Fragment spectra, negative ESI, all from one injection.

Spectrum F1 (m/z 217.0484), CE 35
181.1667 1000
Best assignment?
Tentative composition C6H14ClO6-. A better scan would help confirm this. Much of the strong signal is not assigned to this ion. The spectrum may be mixed. Eluted at 732 s.

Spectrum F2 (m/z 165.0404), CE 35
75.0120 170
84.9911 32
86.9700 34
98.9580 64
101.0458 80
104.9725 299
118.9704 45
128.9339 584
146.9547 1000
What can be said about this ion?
Tentative composition C5H9O6-. Much of the strong signal is not assigned to this ion. Eluted at 747 s.

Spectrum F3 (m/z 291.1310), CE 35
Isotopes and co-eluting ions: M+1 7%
145.0415 1000 <C8H5N2O->
153.0950 56
163.0641 52
229.1059 43
243.2822 61
273.2950 86
274.3040 71
Best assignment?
Tentative composition C10H19N4O6-. A better scan would help confirm this. Eluted at 707 s.

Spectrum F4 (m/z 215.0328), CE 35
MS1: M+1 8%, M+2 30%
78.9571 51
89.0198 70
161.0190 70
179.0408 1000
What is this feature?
Tentative composition C5H12O7P-. A better scan would help confirm this. Much of the strong signal is not assigned to this ion. Eluted at 729 s.

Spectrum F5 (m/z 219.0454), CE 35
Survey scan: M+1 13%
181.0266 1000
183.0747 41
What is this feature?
Tentative composition C6H14ClO6-. What was isolated is the M+2 isotope of that ion. Eluted at 734 s.

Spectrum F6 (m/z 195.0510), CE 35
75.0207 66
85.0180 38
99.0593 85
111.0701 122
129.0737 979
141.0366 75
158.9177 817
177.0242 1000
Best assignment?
Tentative composition C6H11O7-. Much of the strong signal is not assigned to this ion. The spectrum may be mixed. Eluted at 725 s.

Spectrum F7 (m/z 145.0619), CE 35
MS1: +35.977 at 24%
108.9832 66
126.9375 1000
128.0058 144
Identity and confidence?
Tentative composition C5H9N2O3-. Much of the strong signal is not assigned to this ion. Eluted at 706 s.

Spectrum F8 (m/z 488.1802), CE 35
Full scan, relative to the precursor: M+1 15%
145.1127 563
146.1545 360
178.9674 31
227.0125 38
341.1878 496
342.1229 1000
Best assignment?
Neutral losses: C6H10O4 to 342.1229. Eluted at 716 s.

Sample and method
Listed for the study as a whole: Petroselinum crispum, blank sample
MS platform: LTQ-FT (Thermo Fisher Scientific)
This injection: tissue: shoot; cultivar: Paramount; treatment: greenhouse grown, 34S labeled; organism: Petroselinum crispum
Dataset: LC-MS analysis of parsley
Repository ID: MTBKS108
